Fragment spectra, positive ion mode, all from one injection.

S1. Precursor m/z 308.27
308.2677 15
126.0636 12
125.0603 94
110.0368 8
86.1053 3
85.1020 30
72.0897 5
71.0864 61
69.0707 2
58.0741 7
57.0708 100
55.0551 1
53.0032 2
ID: Fragments with one fitting formula: 85.1020 C6H13+, 71.0864 C5H11+, 57.0708 C4H9+. Eluted at 8.0 min.

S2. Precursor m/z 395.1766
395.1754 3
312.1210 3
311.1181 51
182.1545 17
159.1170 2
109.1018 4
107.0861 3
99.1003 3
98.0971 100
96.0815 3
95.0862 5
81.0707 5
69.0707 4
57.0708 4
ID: Fragments with one fitting formula: 98.0971 C6H12N+, 95.0862 C7H11+. Eluted at 8.0 min.

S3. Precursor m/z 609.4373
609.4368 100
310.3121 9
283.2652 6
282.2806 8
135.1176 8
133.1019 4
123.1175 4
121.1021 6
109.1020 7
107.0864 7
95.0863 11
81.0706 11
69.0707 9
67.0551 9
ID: Fragments with one fitting formula: 109.1020 C8H13+, 107.0864 C8H11+, 95.0863 C7H11+, 81.0706 C6H9+, 69.0707 C5H9+, 67.0551 C5H7+. Eluted at 8.0 min.

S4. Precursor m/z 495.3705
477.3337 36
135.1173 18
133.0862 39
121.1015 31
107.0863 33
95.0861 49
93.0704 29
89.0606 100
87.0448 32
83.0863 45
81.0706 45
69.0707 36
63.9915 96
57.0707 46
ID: Fragments with one fitting formula: 107.0863 C8H11+, 95.0861 C7H11+, 93.0704 C7H9+, 89.0606 C4H9O2+, 87.0448 C4H7O2+, 83.0863 C6H11+, 81.0706 C6H9+, 69.0707 C5H9+, 57.0707 C4H9+. Eluted at 8.0 min.

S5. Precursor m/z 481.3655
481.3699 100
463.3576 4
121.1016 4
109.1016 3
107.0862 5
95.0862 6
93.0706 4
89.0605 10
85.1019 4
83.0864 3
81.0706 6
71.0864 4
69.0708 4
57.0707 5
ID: Fragments with one fitting formula: 109.1016 C8H13+, 107.0862 C8H11+, 95.0862 C7H11+, 93.0706 C7H9+, 89.0605 C4H9O2+, 85.1019 C6H13+, 83.0864 C6H11+, 81.0706 C6H9+, 71.0864 C5H11+, 69.0708 C5H9+, 57.0707 C4H9+. Eluted at 8.0 min.

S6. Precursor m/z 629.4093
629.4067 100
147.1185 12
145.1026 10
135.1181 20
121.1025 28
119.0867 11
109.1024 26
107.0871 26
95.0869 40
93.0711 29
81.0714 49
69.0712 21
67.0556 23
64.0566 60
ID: No annotation. Eluted at 8.1 min.

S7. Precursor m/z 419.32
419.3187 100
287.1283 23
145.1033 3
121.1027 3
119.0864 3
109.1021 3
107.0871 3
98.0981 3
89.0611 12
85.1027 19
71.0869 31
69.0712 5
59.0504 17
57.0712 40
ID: Fragments with one fitting formula: 119.0864 C9H11+, 109.1021 C8H13+. Eluted at 8.1 min.

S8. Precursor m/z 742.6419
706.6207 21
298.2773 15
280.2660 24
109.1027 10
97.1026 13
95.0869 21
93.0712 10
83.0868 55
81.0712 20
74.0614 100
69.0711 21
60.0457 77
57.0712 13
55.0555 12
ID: Unknown. Eluted at 8.1 min.

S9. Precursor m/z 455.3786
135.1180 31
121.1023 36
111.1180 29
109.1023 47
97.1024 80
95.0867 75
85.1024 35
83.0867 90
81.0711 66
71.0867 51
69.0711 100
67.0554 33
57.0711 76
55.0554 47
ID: Unknown. Eluted at 8.1 min.

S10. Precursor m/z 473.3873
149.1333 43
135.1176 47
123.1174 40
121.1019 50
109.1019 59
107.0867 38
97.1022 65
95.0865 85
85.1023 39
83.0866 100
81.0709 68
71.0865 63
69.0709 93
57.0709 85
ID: Fragments with one fitting formula: 109.1019 C8H13+, 97.1022 C7H13+, 95.0865 C7H11+. Eluted at 8.1 min.

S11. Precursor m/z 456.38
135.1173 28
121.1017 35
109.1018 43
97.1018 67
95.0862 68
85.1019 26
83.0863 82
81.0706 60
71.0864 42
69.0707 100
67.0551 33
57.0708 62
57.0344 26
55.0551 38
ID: Fragments with one fitting formula: 109.1018 C8H13+, 97.1018 C7H13+, 95.0862 C7H11+, 85.1019 C6H13+, 83.0863 C6H11+, 81.0706 C6H9+, 71.0864 C5H11+, 69.0707 C5H9+, 67.0551 C5H7+, 57.0708 C4H9+, 57.0344 C3H5O+, 55.0551 C4H7+. Eluted at 8.1 min.

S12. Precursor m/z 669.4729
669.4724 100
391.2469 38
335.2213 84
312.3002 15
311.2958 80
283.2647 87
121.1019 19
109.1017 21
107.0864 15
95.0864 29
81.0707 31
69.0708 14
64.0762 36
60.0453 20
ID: Fragments with one fitting formula: 109.1017 C8H13+, 107.0864 C8H11+, 95.0864 C7H11+, 81.0707 C6H9+, 69.0708 C5H9+, 60.0453 C2H6NO+. Eluted at 8.1 min.

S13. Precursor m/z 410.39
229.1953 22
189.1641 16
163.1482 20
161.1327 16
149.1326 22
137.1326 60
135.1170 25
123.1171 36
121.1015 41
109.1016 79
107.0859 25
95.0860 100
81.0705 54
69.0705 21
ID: Fragments with one fitting formula: 163.1482 C12H19+, 137.1326 C10H17+, 109.1016 C8H13+, 107.0859 C8H11+, 95.0860 C7H11+, 81.0705 C6H9+, 69.0705 C5H9+. Eluted at 8.1 min.

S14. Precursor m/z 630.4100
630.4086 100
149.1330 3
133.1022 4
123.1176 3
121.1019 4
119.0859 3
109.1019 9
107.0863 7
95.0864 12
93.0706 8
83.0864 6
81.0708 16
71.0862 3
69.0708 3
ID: Fragments with one fitting formula: 119.0859 C9H11+, 109.1019 C8H13+, 107.0863 C8H11+, 95.0864 C7H11+, 93.0706 C7H9+, 83.0864 C6H11+, 81.0708 C6H9+, 71.0862 C5H11+, 69.0708 C5H9+. Eluted at 8.1 min.

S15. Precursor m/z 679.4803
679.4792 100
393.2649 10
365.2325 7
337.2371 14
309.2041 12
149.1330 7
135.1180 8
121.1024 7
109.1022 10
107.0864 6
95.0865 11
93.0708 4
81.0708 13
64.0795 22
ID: Fragments with one fitting formula: 107.0864 C8H11+, 95.0865 C7H11+, 93.0708 C7H9+, 81.0708 C6H9+. Eluted at 8.1 min.

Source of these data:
Organism: Euphorbiaceae
Acquired on: Q-Exactive Plus
Preparation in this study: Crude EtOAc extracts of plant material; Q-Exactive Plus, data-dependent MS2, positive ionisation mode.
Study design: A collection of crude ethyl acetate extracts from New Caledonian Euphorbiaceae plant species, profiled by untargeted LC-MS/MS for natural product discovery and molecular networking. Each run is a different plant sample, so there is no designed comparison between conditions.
Run details: extract: ethyl acetate; method: Q-Exactive Plus, ddMS2, positive mode; setting: New Caledonia; material: plant crude extract
Study: New Caledonian Euphorbiaceae part1
Keywords: euphorbiaceae, new-caledonia
Accession: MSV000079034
